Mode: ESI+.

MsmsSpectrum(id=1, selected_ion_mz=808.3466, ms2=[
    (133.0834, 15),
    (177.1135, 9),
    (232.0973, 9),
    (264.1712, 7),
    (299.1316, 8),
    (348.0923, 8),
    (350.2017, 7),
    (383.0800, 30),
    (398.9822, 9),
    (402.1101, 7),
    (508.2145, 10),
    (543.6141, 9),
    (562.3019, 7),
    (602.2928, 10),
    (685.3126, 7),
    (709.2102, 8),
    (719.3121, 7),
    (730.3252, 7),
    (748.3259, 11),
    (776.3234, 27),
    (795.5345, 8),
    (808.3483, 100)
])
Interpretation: Neutral losses: C2H4O2 to 748.3259. No formula scored well. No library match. Observed at 312 s.

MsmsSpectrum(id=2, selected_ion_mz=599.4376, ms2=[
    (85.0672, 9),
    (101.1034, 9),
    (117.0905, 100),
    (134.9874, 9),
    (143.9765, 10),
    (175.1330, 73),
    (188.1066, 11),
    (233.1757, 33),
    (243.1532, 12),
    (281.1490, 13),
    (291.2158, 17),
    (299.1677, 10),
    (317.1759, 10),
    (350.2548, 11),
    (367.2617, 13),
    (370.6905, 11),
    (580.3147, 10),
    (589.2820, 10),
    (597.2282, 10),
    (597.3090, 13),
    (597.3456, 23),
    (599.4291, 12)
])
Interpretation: [M+H]+ of C30H62O11; a weak lead is PPG (10), CC(O)COC(C)COC(C)COC(C)COC(C)COC(C)COC(C)COC(C)COC(C)COC(C)CO or something close to it. Likely class: Organooxygen compounds. Confidence 0.58. Observed at 306 s.
Candidates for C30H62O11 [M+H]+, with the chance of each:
- PPG (10), CC(O)COC(C)COC(C)COC(C)COC(C)COC(C)COC(C)COC(C)COC(C)COC(C)CO, p=0.45
- CC(O)COC(C)COC(C)COC(C)COC(C)COCC(C)OCC(C)OCC(C)OCC(C)OCC(C)O, p=0.12
- other, p=0.43
Peaks:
- 117.0905: C6H13O2+
- 175.1330: C9H19O3+
- 291.2158: C15H31O5+
- 599.4291: precursor

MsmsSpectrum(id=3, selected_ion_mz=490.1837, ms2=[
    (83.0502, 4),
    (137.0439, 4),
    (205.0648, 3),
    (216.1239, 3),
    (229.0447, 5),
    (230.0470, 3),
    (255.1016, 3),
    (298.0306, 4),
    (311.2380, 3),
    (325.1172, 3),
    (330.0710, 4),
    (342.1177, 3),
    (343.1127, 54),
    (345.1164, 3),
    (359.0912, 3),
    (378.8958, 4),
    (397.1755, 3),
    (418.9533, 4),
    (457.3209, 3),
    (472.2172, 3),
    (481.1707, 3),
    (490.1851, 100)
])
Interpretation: Tentatively COc1c(C)c2c(c(O)c1CC=C(C)CCC(=O)NC(Cc1ccccc1)C(=O)O)C(=O)OC2 (C26H29NO7, [M+Na]+). Likely class: Carboxylic acids and derivatives. Another ion of the same compound would help confirm this. Confidence 0.61. Observed at 293 s.
Peaks:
- 137.0439: C4H9O5+
- 205.0648: C15H9O+
- 255.1016: C16H15O3+
- 298.0306: C13H9NNaO6+
- 343.1127: C17H20NaO6+
- 397.1755: C25H26NaO3+ loss of CH3NO4
- 490.1851: precursor

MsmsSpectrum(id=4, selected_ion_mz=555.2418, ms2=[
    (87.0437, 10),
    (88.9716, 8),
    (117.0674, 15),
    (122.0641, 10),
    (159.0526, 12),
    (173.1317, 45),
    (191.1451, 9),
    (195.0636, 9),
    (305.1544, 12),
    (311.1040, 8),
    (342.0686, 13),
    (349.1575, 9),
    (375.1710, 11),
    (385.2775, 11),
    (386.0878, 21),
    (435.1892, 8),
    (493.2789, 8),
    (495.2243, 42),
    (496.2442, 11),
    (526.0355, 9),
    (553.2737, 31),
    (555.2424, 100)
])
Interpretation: Tentative composition C25H40NaO12+. A better scan would help confirm this. Observed at 309 s.

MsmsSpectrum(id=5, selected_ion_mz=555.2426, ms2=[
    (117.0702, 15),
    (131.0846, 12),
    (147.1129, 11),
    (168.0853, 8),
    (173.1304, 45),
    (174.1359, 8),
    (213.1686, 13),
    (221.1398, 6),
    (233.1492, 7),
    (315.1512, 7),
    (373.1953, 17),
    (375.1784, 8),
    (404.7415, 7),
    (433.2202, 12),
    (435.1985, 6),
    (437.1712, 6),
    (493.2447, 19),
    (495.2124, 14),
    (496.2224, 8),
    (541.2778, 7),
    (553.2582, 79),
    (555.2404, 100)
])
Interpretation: Tentative composition C25H40NaO12+. A better scan would help confirm this. Observed at 312 s.

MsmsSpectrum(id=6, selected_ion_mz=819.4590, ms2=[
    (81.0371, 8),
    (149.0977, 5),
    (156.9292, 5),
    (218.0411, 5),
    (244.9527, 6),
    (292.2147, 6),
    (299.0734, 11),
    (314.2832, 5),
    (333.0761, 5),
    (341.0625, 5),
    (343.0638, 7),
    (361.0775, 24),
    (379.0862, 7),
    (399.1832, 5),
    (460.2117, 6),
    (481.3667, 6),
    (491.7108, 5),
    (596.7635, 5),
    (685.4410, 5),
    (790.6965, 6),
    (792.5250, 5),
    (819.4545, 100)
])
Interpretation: No formula scored well. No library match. Observed at 298 s.

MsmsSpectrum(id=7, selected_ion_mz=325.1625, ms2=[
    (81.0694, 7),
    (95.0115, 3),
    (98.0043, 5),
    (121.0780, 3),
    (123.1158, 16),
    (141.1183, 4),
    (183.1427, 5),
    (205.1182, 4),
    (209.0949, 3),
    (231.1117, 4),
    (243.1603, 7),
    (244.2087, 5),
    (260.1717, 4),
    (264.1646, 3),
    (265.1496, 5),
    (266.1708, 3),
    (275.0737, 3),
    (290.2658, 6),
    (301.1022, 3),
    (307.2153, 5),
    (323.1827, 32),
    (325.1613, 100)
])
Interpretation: Tentative composition C15H26NaO6+. A better scan would help confirm this. Observed at 307 s.

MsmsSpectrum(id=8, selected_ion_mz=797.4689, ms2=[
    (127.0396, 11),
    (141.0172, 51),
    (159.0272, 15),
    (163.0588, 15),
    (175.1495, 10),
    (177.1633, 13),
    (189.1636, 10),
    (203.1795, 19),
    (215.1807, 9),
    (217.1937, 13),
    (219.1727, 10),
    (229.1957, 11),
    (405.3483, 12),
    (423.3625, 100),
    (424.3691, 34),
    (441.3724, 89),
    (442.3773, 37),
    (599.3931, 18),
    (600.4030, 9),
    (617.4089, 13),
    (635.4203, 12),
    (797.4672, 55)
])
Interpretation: [M+H]+ of C42H68O14; a weak lead is Soyasaponin III, CC1(C)CC(O)C2(C)CCC3(C)C(=CCC4C5(C)CCC(OC6OC(C(=O)O)C(O)C(O)C6OC6OC(CO)C(O)C(O)C6O)C(C)(CO)C5CCC43C)C2C1 or something close to it. Likely class: Prenol lipids. Confidence 0.67. Observed at 296 s.
Candidates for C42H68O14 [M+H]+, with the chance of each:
- Soyasaponin III, CC1(C)CC(O)C2(C)CCC3(C)C(=CCC4C5(C)CCC(OC6OC(C(=O)O)C(O)C(O)C6OC6OC(CO)C(O)C(O)C6O)C(C)(CO)C5CCC43C)C2C1, p=0.67
- CC1(C)CC2C3=CCC4C5(C)CCC(OC6OC(C(=O)O)C(O)C(O)C6OC6OC(CO)C(O)C(O)C6O)C(C)(CO)C5CCC4(C)C3(C)CCC2(C)CC1O, p=0.07
- other, p=0.26
Peaks:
- 127.0396: C6H7O3+
- 141.0172: C6H5O4+
- 163.0588: C6H11O5+
- 177.1633: C13H21+
- 189.1636: C14H21+
- 203.1795: C15H23+
- 217.1937: C16H25+
- 219.1727: C15H23O+
- 423.3625: C30H47O+
- 424.3691: C30H48O+•
- 441.3724: C30H49O2+
- 599.3931: C36H55O7+
- 617.4089: C29H61O13+
- 797.4672: precursor

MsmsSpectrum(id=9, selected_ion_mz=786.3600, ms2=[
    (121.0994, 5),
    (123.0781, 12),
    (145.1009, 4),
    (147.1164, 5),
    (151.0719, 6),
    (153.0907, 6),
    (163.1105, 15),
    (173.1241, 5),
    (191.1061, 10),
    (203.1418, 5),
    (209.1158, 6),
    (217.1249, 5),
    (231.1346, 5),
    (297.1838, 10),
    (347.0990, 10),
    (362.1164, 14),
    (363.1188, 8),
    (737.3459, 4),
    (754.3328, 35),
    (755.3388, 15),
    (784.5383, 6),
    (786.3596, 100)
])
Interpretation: Likely Rifaximin, COC1C=COC2(C)Oc3c(C)c(O)c4c(O)c(c5c(nc6cc(C)ccn65)c4c3C2=O)NC(=O)C(C)=CC=CC(C)C(O)C(C)C(O)C(C)C(OC(C)=O)C1C (C43H51N3O11, [M+H]+). Confidence 0.73. Observed at 312 s.
Candidates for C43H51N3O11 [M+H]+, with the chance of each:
- Rifaximin, COC1C=COC2(C)Oc3c(C)c(O)c4c(O)c(c5c(nc6cc(C)ccn65)c4c3C2=O)NC(=O)C(C)=CC=CC(C)C(O)C(C)C(O)C(C)C(OC(C)=O)C1C, p=0.73
- COC1C=COC2(C)Oc3c(C)c(O)c4c(c3C2=O)C(N)=C(Nc2ccccc2)C(=NC(=O)C(C)=CC=CC(C)C(O)C(C)C(O)C(C)C(OC(C)=O)C1C)C4=O, p=0.11
- COC1C=COC2(C)Oc3c(C)c(O)c4c(O)c(c5c(nc6ccc(C)cn65)c4c3C2=O)NC(=O)C(C)=CC=CC(C)C(O)C(C)C(O)C(C)C(OC(C)=O)C1C, p=0.04
- COC1C=COC2(C)Oc3c(C)c(O)c4c(O)c(c5c(nc6c(C)cccn65)c4c3C2=O)NC(=O)C(C)=CC=CC(C)C(O)C(C)C(O)C(C)C(OC(C)=O)C1C, p=0.03
- other, p=0.09
Peaks:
- 123.0781: C6H9N3+•
- 145.1009: C11H13+
- 147.1164: C11H15+
- 151.0719: C4H11N2O4+
- 153.0907: C9H13O2+
- 163.1105: C11H15O+
- 191.1061: C12H15O2+
- 203.1418: C14H19O+
- 209.1158: C12H17O3+
- 297.1838: C20H25O2+
- 347.0990: C17H17NO7+•
- 362.1164: C25H16NO2+
- 363.1188: C17H19N2O7+
- 754.3328: C42H48N3O10+ loss of CH4O
- 786.3596: precursor

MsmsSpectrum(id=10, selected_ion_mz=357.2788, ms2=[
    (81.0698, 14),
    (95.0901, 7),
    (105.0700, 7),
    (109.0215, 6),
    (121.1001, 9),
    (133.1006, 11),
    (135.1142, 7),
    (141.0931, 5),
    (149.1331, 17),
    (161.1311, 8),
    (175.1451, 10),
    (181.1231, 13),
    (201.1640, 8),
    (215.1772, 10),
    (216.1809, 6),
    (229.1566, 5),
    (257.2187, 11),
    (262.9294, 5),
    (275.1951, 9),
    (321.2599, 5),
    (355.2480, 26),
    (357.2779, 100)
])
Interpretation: The ion is C24H37O2+. Observed at 294 s.

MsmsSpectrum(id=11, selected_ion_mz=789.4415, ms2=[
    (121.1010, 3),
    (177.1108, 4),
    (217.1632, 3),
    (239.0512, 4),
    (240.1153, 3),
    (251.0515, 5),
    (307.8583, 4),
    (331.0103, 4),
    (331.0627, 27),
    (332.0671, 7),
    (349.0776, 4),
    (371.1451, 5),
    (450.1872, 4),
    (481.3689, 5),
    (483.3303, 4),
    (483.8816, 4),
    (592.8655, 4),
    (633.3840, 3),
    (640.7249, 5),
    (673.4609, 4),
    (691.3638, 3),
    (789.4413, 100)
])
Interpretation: The ion is C41H66NaO13+. A better scan would help confirm this. Confidence 0.95. Observed at 299 s.
Peaks:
- 121.1010: C9H13+
- 177.1108: C8H17O4+
- 239.0512: C9H12NaO6+
- 251.0515: C10H12NaO6+
- 331.0627: C11H16NaO10+
- 371.1451: C19H24NaO6+
- 450.1872: C23H30O9+•
- 633.3840: C32H57O12+
- 673.4609: C38H66NaO8+
- 789.4413: precursor

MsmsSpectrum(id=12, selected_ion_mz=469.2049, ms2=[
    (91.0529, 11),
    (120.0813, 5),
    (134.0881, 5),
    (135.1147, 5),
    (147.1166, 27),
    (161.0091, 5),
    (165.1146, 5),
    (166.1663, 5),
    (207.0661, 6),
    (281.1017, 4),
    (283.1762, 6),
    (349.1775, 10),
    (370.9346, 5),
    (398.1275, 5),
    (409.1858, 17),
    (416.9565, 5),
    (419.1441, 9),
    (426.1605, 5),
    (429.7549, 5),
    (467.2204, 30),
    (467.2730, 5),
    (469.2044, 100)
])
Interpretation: Small ions: 147.1166 C11H15+. No formula scored well. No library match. Observed at 298 s.

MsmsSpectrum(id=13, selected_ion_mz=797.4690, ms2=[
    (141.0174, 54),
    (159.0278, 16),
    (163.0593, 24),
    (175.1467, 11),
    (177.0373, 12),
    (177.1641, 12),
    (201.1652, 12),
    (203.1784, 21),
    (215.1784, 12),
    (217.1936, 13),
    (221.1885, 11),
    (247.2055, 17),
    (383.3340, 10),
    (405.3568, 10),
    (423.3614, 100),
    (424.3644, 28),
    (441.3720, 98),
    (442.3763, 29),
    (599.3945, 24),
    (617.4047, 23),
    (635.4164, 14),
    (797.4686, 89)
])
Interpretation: [M+H]+ of C42H68O14; a weak lead is Soyasaponin III, CC1(C)CC(O)C2(C)CCC3(C)C(=CCC4C5(C)CCC(OC6OC(C(=O)O)C(O)C(O)C6OC6OC(CO)C(O)C(O)C6O)C(C)(CO)C5CCC43C)C2C1 or something close to it. Likely class: Prenol lipids. Confidence 0.67. Observed at 295 s.
Candidates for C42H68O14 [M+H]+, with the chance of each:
- Soyasaponin III, CC1(C)CC(O)C2(C)CCC3(C)C(=CCC4C5(C)CCC(OC6OC(C(=O)O)C(O)C(O)C6OC6OC(CO)C(O)C(O)C6O)C(C)(CO)C5CCC43C)C2C1, p=0.67
- CC1(C)CC2C3=CCC4C5(C)CCC(OC6OC(C(=O)O)C(O)C(O)C6OC6OC(CO)C(O)C(O)C6O)C(C)(CO)C5CCC4(C)C3(C)CCC2(C)CC1O, p=0.07
- other, p=0.26
Peaks:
- 141.0174: C6H5O4+
- 159.0278: C6H7O5+
- 163.0593: C6H11O5+
- 177.1641: C13H21+
- 203.1784: C15H23+
- 215.1784: C16H23+
- 217.1936: C16H25+
- 221.1885: C15H25O+
- 247.2055: C17H27O+
- 405.3568: C23H49O5+
- 423.3614: C30H47O+
- 441.3720: C30H49O2+
- 599.3945: C36H55O7+
- 617.4047: C36H57O8+
- 635.4164: C36H59O9+
- 797.4686: precursor

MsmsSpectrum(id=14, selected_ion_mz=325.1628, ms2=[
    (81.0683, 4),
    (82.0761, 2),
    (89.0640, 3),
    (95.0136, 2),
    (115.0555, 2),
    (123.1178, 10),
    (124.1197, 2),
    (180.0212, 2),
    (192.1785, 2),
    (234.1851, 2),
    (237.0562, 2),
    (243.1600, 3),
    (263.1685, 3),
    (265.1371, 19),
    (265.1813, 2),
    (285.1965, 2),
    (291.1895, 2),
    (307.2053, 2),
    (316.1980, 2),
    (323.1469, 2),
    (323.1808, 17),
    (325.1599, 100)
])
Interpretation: Tentative composition C15H26NaO6+. A better scan would help confirm this. Observed at 305 s.

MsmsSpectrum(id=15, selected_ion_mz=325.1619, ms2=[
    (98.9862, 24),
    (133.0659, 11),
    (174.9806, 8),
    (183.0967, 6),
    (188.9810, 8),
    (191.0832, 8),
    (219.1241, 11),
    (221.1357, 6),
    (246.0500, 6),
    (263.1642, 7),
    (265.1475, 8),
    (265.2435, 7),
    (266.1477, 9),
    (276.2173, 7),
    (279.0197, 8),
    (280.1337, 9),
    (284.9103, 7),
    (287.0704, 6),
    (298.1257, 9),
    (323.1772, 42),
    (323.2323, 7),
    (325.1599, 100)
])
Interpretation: Tentative composition C15H26NaO6+. A better scan would help confirm this. Observed at 302 s.

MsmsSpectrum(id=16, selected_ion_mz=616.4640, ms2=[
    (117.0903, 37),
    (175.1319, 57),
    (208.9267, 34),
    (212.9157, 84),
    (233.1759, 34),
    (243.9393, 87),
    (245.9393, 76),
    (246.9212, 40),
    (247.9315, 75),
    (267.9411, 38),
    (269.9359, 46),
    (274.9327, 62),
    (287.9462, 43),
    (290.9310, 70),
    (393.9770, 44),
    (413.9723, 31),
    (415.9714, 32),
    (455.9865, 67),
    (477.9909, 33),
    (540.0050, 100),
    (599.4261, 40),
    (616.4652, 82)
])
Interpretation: Tentative composition C30H66NO11+. A better scan would help confirm this. Much of the strong signal is not assigned to this ion. Observed at 306 s.

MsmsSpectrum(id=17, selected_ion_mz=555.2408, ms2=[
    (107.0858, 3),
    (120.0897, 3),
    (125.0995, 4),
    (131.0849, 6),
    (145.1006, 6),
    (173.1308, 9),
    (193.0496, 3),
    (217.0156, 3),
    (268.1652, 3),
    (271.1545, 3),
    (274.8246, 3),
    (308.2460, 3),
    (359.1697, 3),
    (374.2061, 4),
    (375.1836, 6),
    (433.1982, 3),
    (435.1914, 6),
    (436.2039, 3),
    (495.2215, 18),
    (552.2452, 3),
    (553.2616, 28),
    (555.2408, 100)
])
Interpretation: Tentative composition C25H40NaO12+. A better scan would help confirm this. Confidence 0.79. Observed at 311 s.
Peaks:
- 107.0858: C8H11+
- 131.0849: C10H11+
- 145.1006: C11H13+
- 193.0496: C10H9O4+
- 268.1652: C15H24O4+•
- 271.1545: C14H23O5+
- 359.1697: C17H27O8+
- 375.1836: C14H31O11+
- 436.2039: C21H33NaO8+•
- 495.2215: C25H35O10+ loss of H5NaO2
- 555.2408: precursor

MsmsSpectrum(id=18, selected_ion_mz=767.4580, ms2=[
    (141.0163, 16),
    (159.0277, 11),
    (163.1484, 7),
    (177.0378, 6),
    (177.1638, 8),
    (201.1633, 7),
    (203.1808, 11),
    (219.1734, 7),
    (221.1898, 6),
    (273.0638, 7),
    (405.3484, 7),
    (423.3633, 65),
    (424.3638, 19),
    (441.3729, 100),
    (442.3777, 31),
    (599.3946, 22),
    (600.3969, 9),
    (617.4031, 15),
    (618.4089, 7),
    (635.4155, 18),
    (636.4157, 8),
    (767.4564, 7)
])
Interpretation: Likely Soyasaponin IV, CC1(C)CC(O)C2(C)CCC3(C)C(=CCC4C5(C)CCC(OC6OC(C(=O)O)C(O)C(O)C6OC6OCC(O)C(O)C6O)C(C)(CO)C5CCC43C)C2C1 or a close isomer (C41H66O13, [M+H]+). Confidence 0.82. Observed at 299 s.
Candidates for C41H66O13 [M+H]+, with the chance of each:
- Soyasaponin IV, CC1(C)CC(O)C2(C)CCC3(C)C(=CCC4C5(C)CCC(OC6OC(C(=O)O)C(O)C(O)C6OC6OCC(O)C(O)C6O)C(C)(CO)C5CCC43C)C2C1, p=0.30
- CC1(C)CC(O)C2(C)CCC3(C)C(=CCC4C5(C)CCC(OC6OC(C(=O)O)C(O)C(O)C6OC6OC(CO)C(O)C6O)C(C)(CO)C5CCC43C)C2C1, p=0.05
- other, p=0.65
Peaks:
- 159.0277: C6H7O5+
- 163.1484: C12H19+
- 177.1638: C13H21+
- 201.1633: C15H21+
- 219.1734: C15H23O+
- 221.1898: C15H25O+
- 441.3729: C30H49O2+
- 599.3946: C36H55O7+
- 617.4031: C36H57O8+
- 635.4155: C36H59O9+
- 767.4564: precursor

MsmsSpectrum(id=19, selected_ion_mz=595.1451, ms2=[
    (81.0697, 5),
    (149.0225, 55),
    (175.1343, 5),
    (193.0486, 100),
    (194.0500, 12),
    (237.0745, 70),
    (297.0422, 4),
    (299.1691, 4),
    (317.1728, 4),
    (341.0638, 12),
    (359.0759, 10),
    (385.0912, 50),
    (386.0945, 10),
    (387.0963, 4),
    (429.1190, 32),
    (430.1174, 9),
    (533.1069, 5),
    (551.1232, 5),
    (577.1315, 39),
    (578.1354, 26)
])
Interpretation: Tentatively O=C(O)c1ccc(C(=O)OCCOC(=O)c2ccc(C(=O)OCCOC(=O)c3ccc(C(=O)OCCO)cc3)cc2)cc1 (C30H26O13, [M+H]+). Confidence 0.59. Observed at 309 s.
Candidates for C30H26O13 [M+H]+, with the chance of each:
- O=C(O)c1ccc(C(=O)OCCOC(=O)c2ccc(C(=O)OCCOC(=O)c3ccc(C(=O)OCCO)cc3)cc2)cc1, p=0.59
- other, p=0.41
Peaks:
- 81.0697: C6H9+
- 149.0225: C8H5O3+
- 193.0486: C10H9O4+
- 237.0745: C12H13O5+
- 341.0638: C18H13O7+
- 359.0759: C18H15O8+
- 385.0912: C20H17O8+
- 533.1069: C28H21O11+ loss of C2H6O2
- 577.1315: C30H25O12+ loss of H2O

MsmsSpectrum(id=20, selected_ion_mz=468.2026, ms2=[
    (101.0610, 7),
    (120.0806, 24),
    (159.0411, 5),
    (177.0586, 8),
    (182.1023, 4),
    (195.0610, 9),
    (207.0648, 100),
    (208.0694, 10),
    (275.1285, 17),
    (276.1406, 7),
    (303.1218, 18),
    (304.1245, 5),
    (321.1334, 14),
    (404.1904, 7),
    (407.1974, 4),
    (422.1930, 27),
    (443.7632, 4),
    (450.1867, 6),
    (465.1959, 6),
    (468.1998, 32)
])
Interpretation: Tentatively COc1c(C)c2c(c(O)c1CC=C(C)CCC(=O)NC(Cc1ccccc1)C(=O)O)C(=O)OC2 (C26H29NO7, [M+H]+). Likely class: Carboxylic acids and derivatives. Confidence 0.62. Observed at 294 s.
Candidates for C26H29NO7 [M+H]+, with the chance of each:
- COc1c(C)c2c(c(O)c1CC=C(C)CCC(=O)NC(Cc1ccccc1)C(=O)O)C(=O)OC2, p=0.62
- other, p=0.38
Peaks:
- 120.0806: C8H10N+
- 182.1023: C6H16NO5+
- 207.0648: C11H11O4+
- 275.1285: C19H17NO+•
- 303.1218: C17H19O5+
- 321.1334: C17H21O6+
- 468.1998: precursor

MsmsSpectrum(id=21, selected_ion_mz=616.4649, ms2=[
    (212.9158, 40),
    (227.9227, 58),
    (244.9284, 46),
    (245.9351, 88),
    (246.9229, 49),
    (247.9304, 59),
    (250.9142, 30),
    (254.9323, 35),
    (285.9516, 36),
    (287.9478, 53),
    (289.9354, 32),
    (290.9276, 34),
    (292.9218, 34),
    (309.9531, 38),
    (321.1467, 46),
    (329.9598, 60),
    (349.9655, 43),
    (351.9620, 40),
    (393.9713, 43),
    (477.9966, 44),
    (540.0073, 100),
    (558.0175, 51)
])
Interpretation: Tentative composition C30H66NO11+. A better scan would help confirm this. Much of the strong signal is not assigned to this ion. Observed at 304 s.

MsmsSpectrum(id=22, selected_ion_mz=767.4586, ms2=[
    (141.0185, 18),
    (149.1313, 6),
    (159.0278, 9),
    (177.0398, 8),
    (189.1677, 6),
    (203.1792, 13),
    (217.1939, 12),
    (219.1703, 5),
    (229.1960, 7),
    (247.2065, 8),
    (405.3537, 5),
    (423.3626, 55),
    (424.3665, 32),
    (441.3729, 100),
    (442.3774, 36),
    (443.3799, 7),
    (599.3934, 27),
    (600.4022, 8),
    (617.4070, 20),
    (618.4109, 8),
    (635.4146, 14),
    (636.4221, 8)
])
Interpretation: [M+H]+ of C41H66O13; a weak lead is Soyasaponin IV, CC1(C)CC(O)C2(C)CCC3(C)C(=CCC4C5(C)CCC(OC6OC(C(=O)O)C(O)C(O)C6OC6OCC(O)C(O)C6O)C(C)(CO)C5CCC43C)C2C1 or something close to it. Confidence 0.57. Observed at 298 s.
Candidates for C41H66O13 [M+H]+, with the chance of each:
- Soyasaponin IV, CC1(C)CC(O)C2(C)CCC3(C)C(=CCC4C5(C)CCC(OC6OC(C(=O)O)C(O)C(O)C6OC6OCC(O)C(O)C6O)C(C)(CO)C5CCC43C)C2C1, p=0.16
- other, p=0.84
Peaks:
- 141.0185: C6H5O4+
- 149.1313: C11H17+
- 159.0278: C6H7O5+
- 177.0398: C6H9O6+
- 203.1792: C15H23+
- 217.1939: C16H25+
- 423.3626: C30H47O+
- 441.3729: C30H49O2+
- 599.3934: C36H55O7+
- 617.4070: C29H61O13+
- 635.4146: C36H59O9+

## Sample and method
Organism: Homo sapiens
Instrument: maXis impact HD
Preparation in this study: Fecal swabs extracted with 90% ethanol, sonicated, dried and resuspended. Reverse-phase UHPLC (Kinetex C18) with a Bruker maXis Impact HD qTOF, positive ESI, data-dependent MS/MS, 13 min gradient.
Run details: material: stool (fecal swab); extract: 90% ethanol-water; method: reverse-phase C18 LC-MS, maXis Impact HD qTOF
Study: American Gut Phase 1 - Metabolomics
Tags: human, stool, fecal, metabolome
